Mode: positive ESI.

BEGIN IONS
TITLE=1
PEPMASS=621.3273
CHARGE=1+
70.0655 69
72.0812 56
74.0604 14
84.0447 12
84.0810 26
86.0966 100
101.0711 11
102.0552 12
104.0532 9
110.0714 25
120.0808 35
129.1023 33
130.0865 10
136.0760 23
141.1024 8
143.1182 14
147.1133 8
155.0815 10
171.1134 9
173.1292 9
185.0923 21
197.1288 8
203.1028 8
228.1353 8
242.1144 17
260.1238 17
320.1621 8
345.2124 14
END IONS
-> Likely formula C26H48N6O9S ([M+H]+, ion C26H49N6O9S+). Class: Carboxylic acids and derivatives. This scan alone may not settle the call. Observed at 2.8 min.
Peaks:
70.0655 C4H8N+
72.0812 C4H10N+
74.0604 C3H8NO+
84.0447 C4H6NO+
84.0810 C5H10N+
86.0966 C5H12N+
101.0711 C4H9N2O+
102.0552 C4H8NO2+
104.0532 C4H10NS+
110.0714 C5H8N3+
120.0808 C8H10N+
130.0865 C6H12NO2+
136.0760 C8H10NO+
141.1024 C7H13N2O+
143.1182 C7H15N2O+
147.1133 C6H15N2O2+
155.0815 C7H11N2O2+
171.1134 C8H15N2O2+
173.1292 C8H17N2O2+
185.0923 C8H13N2O3+
197.1288 C10H17N2O2+
203.1028 C8H15N2O4+
228.1353 C10H18N3O3+
242.1144 C10H16N3O4+
260.1238 C10H18N3O5+

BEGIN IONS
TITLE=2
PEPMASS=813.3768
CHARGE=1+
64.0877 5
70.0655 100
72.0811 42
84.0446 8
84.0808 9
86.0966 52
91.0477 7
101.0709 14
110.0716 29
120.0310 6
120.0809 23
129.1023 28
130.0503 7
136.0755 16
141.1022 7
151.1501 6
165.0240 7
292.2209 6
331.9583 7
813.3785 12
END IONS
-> Ion formula probably C38H53N8O12+. This scan alone may not settle the call. Observed at 2.7 min.
Peaks:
70.0655 C4H8N+
72.0811 C4H10N+
84.0446 C4H6NO+
84.0808 C5H10N+
86.0966 C5H12N+
101.0709 C4H9N2O+
110.0716 C5H8N3+
120.0809 C8H10N+
130.0503 C5H8NO3+
136.0755 C8H10NO+
141.1022 C7H13N2O+
813.3785 C38H53N8O12+ (precursor)

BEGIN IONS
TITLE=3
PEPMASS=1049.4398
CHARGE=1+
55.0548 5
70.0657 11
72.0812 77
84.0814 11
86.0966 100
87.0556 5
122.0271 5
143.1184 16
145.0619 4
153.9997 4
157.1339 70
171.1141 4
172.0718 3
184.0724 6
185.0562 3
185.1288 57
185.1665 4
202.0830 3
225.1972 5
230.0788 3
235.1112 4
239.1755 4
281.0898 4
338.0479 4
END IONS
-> Low-mass fragments fit 157.1339 C8H17N2O+, 143.1184 C7H15N2O+, 87.0556 C3H7N2O+, 86.0966 C5H12N+, 84.0814 C5H10N+, 72.0812 C4H10N+, 70.0657 C4H8N+. No confident formula. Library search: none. Observed at 2.9 min.

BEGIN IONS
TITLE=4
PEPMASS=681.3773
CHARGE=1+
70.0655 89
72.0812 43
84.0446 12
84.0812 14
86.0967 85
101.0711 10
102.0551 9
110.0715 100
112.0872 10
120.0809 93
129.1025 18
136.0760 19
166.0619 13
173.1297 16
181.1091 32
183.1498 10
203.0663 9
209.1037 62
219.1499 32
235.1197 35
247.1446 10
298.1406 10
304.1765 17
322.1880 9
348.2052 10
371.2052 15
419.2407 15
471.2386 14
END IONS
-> Low-mass fragments fit 136.0760 C8H10NO+, 120.0809 C8H10N+, 112.0872 C5H10N3+, 110.0715 C5H8N3+, 102.0551 C4H8NO2+, 101.0711 C4H9N2O+, 86.0967 C5H12N+, 84.0812 C5H10N+, 84.0446 C4H6NO+, 72.0812 C4H10N+, 70.0655 C4H8N+. No confident formula. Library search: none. Observed at 2.8 min.

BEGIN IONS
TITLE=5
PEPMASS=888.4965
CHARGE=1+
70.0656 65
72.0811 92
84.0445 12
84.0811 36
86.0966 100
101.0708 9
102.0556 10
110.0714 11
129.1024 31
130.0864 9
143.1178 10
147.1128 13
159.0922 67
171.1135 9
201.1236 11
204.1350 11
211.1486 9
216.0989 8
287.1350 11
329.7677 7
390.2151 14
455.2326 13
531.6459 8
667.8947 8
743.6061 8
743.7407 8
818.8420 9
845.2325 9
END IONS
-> Low-mass fragments fit 171.1135 C8H15N2O2+, 159.0922 C10H11N2+, 147.1128 C6H15N2O2+, 143.1178 C7H15N2O+, 130.0864 C6H12NO2+, 110.0714 C5H8N3+, 102.0556 C4H8NO2+, 101.0708 C4H9N2O+, 86.0966 C5H12N+, 84.0811 C5H10N+, 84.0445 C4H6NO+, 72.0811 C4H10N+, 70.0656 C4H8N+. No confident formula. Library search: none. Observed at 2.9 min.

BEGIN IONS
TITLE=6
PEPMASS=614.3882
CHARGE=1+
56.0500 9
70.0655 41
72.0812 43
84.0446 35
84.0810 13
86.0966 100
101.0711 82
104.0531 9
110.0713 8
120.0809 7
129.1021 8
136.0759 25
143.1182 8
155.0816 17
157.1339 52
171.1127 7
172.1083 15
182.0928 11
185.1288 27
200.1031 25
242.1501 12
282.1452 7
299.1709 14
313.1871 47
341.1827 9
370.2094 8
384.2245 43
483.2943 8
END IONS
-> Tentatively CCC(C)C(NC(=O)C(NC(=O)C(C)NC(=O)C(C)N)C(C)C)C(=O)NC(CCC(N)=O)C(=O)NC(CC(C)C)C(=O)O or a related isomer (C28H51N7O8, [M+H]+). Class: Carboxylic acids and derivatives. Observed at 3.1 min.
Peaks:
56.0500 C3H6N+
70.0655 C4H8N+
72.0812 C4H10N+
84.0446 C4H6NO+
84.0810 C5H10N+
86.0966 C5H12N+
101.0711 C4H9N2O+
110.0713 C5H8N3+
120.0809 C8H10N+
136.0759 C8H10NO+
143.1182 C7H15N2O+
155.0816 C7H11N2O2+
157.1339 C8H17N2O+
171.1127 C8H15N2O2+
172.1083 C7H14N3O2+
182.0928 C8H12N3O2+
185.1288 C9H17N2O2+
200.1031 C8H14N3O3+
242.1501 C11H20N3O3+
282.1452 C13H20N3O4+
341.1827 C15H25N4O5+
370.2094 C16H28N5O5+
384.2245 C17H30N5O5+

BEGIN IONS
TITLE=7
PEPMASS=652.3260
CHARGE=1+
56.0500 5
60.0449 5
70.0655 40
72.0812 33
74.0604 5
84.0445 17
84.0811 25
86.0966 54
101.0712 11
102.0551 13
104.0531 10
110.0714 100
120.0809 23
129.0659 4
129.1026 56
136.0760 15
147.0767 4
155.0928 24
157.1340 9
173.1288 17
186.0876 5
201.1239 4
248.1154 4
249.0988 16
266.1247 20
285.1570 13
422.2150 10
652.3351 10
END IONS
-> Low-mass fragments fit 173.1288 C8H17N2O2+, 157.1340 C8H17N2O+, 155.0928 C6H11N4O+, 136.0760 C8H10NO+, 120.0809 C8H10N+, 110.0714 C5H8N3+, 102.0551 C4H8NO2+, 101.0712 C4H9N2O+, 86.0966 C5H12N+, 84.0811 C5H10N+, 84.0445 C4H6NO+, 72.0812 C4H10N+, 70.0655 C4H8N+, 60.0449 C2H6NO+, 56.0500 C3H6N+. No confident formula. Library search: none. Observed at 2.7 min.

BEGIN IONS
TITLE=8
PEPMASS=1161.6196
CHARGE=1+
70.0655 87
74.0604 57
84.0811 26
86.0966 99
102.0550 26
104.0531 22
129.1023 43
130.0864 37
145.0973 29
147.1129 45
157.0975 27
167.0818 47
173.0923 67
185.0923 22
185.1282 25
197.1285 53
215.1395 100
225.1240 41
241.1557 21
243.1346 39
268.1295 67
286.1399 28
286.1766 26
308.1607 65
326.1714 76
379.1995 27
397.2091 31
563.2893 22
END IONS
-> Ion formula probably C50H89N12O17S+. Observed at 2.8 min.
Peaks:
70.0655 C4H8N+
74.0604 C3H8NO+
84.0811 C5H10N+
86.0966 C5H12N+
102.0550 C4H8NO2+
104.0531 C4H10NS+
130.0864 C6H12NO2+
145.0973 C6H13N2O2+
147.1129 C6H15N2O2+
157.0975 C7H13N2O2+
173.0923 C7H13N2O3+
185.1282 C9H17N2O2+
215.1395 C10H19N2O3+

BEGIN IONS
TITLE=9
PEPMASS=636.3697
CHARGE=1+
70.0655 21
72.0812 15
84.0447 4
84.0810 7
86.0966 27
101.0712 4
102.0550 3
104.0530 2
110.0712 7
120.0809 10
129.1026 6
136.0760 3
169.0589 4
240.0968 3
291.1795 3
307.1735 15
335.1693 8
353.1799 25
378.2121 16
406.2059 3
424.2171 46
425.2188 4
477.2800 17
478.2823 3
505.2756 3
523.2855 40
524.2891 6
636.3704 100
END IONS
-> Tentatively CCC(C)C(NC(=O)C(NC(=O)C(C)NC(=O)C(C)N)C(C)C)C(=O)NC(CCC(N)=O)C(=O)NC(CC(C)C)C(=O)O or a related isomer (C28H51N7O8, [M+Na]+). Another ion of the same compound would help confirm this. Observed at 3.0 min.
Peaks:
70.0655 C4H8N+
72.0812 C4H10N+
84.0447 C4H6NO+
84.0810 C5H10N+
86.0966 C5H12N+
101.0712 C4H9N2O+
102.0550 C4H8NO2+
110.0712 C5H8N3+
120.0809 C8H10N+
136.0760 C8H10NO+
169.0589 C5H10N2NaO3+
477.2800 C21H38N6NaO5+ loss of C7H13NO3
505.2756 C22H38N6NaO6+ loss of C6H13NO2
523.2855 C22H40N6NaO7+ loss of C6H11NO
636.3704 C28H51N7NaO8+ (precursor)

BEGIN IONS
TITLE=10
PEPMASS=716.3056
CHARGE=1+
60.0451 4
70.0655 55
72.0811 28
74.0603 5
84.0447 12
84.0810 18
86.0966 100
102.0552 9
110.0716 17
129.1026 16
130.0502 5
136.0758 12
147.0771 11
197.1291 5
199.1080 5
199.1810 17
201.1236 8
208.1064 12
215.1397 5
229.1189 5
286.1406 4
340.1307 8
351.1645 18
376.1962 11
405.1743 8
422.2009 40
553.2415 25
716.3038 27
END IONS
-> Likely formula C31H47N7O9S ([M+Na]+, ion C31H47N7NaO9S+). Another ion of the same compound would help confirm this. Observed at 2.8 min.
Peaks:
60.0451 C2H6NO+
70.0655 C4H8N+
72.0811 C4H10N+
74.0603 C3H8NO+
84.0447 C4H6NO+
84.0810 C5H10N+
86.0966 C5H12N+
102.0552 C4H8NO2+
110.0716 C5H8N3+
130.0502 C5H8NO3+
136.0758 C8H10NO+
147.0771 C5H11N2O3+
197.1291 C10H17N2O2+
199.1080 C9H15N2O3+
199.1810 C11H23N2O+
201.1236 C9H17N2O3+
208.1064 C8H15N3NaO2+
215.1397 C10H19N2O3+
229.1189 C10H17N2O4+
716.3038 C31H47N7NaO9S+ (precursor)

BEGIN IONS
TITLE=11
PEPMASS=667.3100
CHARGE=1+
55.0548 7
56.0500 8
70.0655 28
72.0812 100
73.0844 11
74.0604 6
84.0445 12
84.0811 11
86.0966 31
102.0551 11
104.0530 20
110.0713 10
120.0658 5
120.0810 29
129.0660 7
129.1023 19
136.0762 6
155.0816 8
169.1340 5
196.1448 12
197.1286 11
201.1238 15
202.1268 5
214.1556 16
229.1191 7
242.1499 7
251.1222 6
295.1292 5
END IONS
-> Ion formula probably C33H43N6O9+. The call may need more than this one scan. Observed at 3.0 min.
Peaks:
55.0548 C4H7+
56.0500 C3H6N+
70.0655 C4H8N+
72.0812 C4H10N+
74.0604 C3H8NO+
84.0445 C4H6NO+
84.0811 C5H10N+
86.0966 C5H12N+
102.0551 C4H8NO2+
110.0713 C5H8N3+
120.0658 C4H10NO3+
120.0810 C8H10N+
129.0660 C5H9N2O2+
136.0762 C8H10NO+
155.0816 C7H11N2O2+
169.1340 C9H17N2O+
196.1448 C10H18N3O+
197.1286 C10H17N2O2+
201.1238 C9H17N2O3+
214.1556 C10H20N3O2+
242.1499 C11H20N3O3+
295.1292 C14H19N2O5+

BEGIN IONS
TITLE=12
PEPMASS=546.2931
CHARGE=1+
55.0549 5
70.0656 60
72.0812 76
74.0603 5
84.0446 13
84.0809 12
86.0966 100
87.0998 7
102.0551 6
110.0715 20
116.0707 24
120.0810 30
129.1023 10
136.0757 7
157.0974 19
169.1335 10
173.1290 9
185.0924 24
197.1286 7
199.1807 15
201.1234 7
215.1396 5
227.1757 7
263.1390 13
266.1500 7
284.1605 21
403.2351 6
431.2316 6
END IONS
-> Ion formula probably C27H40N5O7+. Another ion of the same compound would help confirm this. Observed at 3.0 min.
Peaks:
55.0549 C4H7+
70.0656 C4H8N+
72.0812 C4H10N+
74.0603 C3H8NO+
84.0446 C4H6NO+
84.0809 C5H10N+
86.0966 C5H12N+
102.0551 C4H8NO2+
110.0715 C5H8N3+
116.0707 C5H10NO2+
120.0810 C8H10N+
136.0757 C8H10NO+
157.0974 C7H13N2O2+
169.1335 C9H17N2O+
173.1290 C8H17N2O2+
185.0924 C8H13N2O3+
197.1286 C10H17N2O2+
199.1807 C11H23N2O+
201.1234 C9H17N2O3+
215.1396 C10H19N2O3+
227.1757 C12H23N2O2+
263.1390 C14H19N2O3+
266.1500 C13H20N3O3+
284.1605 C13H22N3O4+
403.2351 C21H31N4O4+ loss of C6H9NO3

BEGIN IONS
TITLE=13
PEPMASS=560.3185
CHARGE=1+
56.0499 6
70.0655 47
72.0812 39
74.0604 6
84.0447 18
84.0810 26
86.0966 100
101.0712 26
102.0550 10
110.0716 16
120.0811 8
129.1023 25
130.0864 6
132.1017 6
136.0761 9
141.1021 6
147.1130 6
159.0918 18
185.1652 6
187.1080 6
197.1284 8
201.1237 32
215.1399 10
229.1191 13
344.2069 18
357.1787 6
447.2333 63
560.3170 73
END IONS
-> Low-mass fragments fit 159.0918 C10H11N2+, 147.1130 C6H15N2O2+, 136.0761 C8H10NO+, 130.0864 C6H12NO2+, 120.0811 C8H10N+, 110.0716 C5H8N3+, 102.0550 C4H8NO2+, 101.0712 C4H9N2O+, 86.0966 C5H12N+, 84.0810 C5H10N+, 84.0447 C4H6NO+, 74.0604 C3H8NO+, 72.0812 C4H10N+, 70.0655 C4H8N+, 56.0499 C3H6N+. Tentative formulas, best first: C26H46N3O10+, score 0.36. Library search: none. Observed at 2.7 min.

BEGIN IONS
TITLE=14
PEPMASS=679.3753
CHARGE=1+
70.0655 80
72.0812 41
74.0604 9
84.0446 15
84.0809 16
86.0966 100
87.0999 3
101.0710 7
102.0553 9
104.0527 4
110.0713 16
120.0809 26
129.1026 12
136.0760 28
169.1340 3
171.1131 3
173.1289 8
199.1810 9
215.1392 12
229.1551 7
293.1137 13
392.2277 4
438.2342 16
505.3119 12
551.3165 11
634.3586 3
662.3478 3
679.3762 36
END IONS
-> Tentative formulas, best first: C30H55N4O13+, score 0.55; C42H51N2O6+, score 0.15. Assuming C30H55N4O13+: peaks explained: 505.3119 C24H45N2O9+, 438.2342 C19H36NO10+, 293.1137 C14H17N2O5+, 229.1551 C11H21N2O3+, 215.1392 C10H19N2O3+, 199.1810 C11H23N2O+, 173.1289 C8H17N2O2+, 136.0760 C8H10NO+, 120.0809 C8H10N+, 110.0713 C5H8N3+, 102.0553 C4H8NO2+, 101.0710 C4H9N2O+, 86.0966 C5H12N+, 84.0809 C5H10N+, 84.0446 C4H6NO+, 74.0604 C3H8NO+, 72.0812 C4H10N+, 70.0655 C4H8N+. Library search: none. Observed at 3.0 min.

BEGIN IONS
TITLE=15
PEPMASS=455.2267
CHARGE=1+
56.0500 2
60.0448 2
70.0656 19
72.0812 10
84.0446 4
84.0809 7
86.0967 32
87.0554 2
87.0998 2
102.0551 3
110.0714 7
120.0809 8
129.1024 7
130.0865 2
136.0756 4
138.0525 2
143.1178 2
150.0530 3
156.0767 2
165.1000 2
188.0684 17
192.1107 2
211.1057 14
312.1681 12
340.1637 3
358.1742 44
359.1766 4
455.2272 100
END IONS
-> Likely formula C22H32N4O5 ([M+Na]+, ion C22H32N4NaO5+). Observed at 2.8 min.
Peaks:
60.0448 C2H6NO+
70.0656 C4H8N+
72.0812 C4H10N+
84.0446 C4H6NO+
84.0809 C5H10N+
86.0967 C5H12N+
87.0554 C3H7N2O+
102.0551 C4H8NO2+
110.0714 C5H8N3+
120.0809 C8H10N+
130.0865 C6H12NO2+
136.0756 C8H10NO+
138.0525 C5H9NNaO2+
143.1178 C7H15N2O+
150.0530 C6H9NNaO2+
156.0767 C6H10N3O2+
165.1000 C7H14N2NaO+
188.0684 C9H11NNaO2+
211.1057 C8H16N2NaO3+
312.1681 C16H23N3NaO2+ loss of C6H9NO3
340.1637 C17H23N3NaO3+ loss of C5H9NO2
358.1742 C17H25N3NaO4+ loss of C5H7NO
455.2272 C22H32N4NaO5+ (precursor)

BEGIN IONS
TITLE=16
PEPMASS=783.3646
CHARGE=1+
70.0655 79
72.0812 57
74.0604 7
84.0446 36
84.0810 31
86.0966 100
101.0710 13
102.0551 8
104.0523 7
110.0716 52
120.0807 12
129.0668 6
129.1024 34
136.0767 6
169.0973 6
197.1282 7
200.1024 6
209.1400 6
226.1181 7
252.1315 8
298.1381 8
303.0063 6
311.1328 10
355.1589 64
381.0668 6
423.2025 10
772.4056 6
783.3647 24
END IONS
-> Likely formula C35H52N8O11 ([M+Na]+, ion C35H52N8NaO11+). Another ion of the same compound would help confirm this. Observed at 2.9 min.
Peaks:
70.0655 C4H8N+
72.0812 C4H10N+
74.0604 C3H8NO+
84.0446 C4H6NO+
84.0810 C5H10N+
86.0966 C5H12N+
101.0710 C4H9N2O+
102.0551 C4H8NO2+
110.0716 C5H8N3+
120.0807 C8H10N+
136.0767 C8H10NO+
169.0973 C8H13N2O2+
197.1282 C10H17N2O2+
209.1400 C10H17N4O+
783.3647 C35H52N8NaO11+ (precursor)

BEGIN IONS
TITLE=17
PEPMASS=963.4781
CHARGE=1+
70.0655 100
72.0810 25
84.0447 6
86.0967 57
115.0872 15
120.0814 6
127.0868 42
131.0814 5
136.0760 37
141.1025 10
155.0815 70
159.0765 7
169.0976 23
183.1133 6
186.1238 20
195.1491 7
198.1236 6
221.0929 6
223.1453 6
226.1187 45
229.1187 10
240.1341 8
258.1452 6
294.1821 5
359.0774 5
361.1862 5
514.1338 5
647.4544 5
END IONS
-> Low-mass fragments fit 169.0976 C8H13N2O2+, 159.0765 C6H11N2O3+, 141.1025 C7H13N2O+, 136.0760 C8H10NO+, 131.0814 C5H11N2O2+, 127.0868 C6H11N2O+, 120.0814 C8H10N+, 115.0872 C5H11N2O+, 86.0967 C5H12N+, 84.0447 C4H6NO+, 72.0810 C4H10N+, 70.0655 C4H8N+. No confident formula. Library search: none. Observed at 3.1 min.

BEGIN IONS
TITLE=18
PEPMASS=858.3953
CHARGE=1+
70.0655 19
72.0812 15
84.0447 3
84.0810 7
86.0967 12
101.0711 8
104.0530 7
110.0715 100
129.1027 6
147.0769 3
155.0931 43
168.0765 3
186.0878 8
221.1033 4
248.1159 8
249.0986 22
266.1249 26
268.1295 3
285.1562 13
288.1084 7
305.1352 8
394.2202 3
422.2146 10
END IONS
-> Ion formula probably C35H60N11O10S2+. Observed at 2.7 min.
Peaks:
70.0655 C4H8N+
72.0812 C4H10N+
84.0810 C5H10N+
86.0967 C5H12N+
101.0711 C4H9N2O+
104.0530 C4H10NS+
110.0715 C5H8N3+
155.0931 C6H11N4O+
186.0878 C7H12N3O3+

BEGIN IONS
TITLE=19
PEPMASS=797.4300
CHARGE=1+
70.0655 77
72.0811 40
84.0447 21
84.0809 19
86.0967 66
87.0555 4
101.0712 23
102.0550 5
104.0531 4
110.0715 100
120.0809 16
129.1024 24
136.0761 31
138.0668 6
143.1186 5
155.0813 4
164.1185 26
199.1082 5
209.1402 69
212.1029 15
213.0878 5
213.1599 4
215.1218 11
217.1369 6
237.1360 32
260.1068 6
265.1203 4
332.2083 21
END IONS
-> Low-mass fragments fit 164.1185 C9H14N3+, 143.1186 C7H15N2O+, 136.0761 C8H10NO+, 120.0809 C8H10N+, 110.0715 C5H8N3+, 101.0712 C4H9N2O+, 86.0967 C5H12N+, 84.0809 C5H10N+, 84.0447 C4H6NO+, 72.0811 C4H10N+, 70.0655 C4H8N+. No confident formula. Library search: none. Observed at 3.0 min.

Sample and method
Organism or sample type: Mus musculus
Instrument: Q Exactive
Preparation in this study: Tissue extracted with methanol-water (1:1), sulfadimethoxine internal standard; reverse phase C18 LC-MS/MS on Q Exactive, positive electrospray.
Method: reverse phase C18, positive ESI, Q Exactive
Material: colon
Extract: methanol-water (1:1)
Title: ABX 3D Mouse Plates 1-16
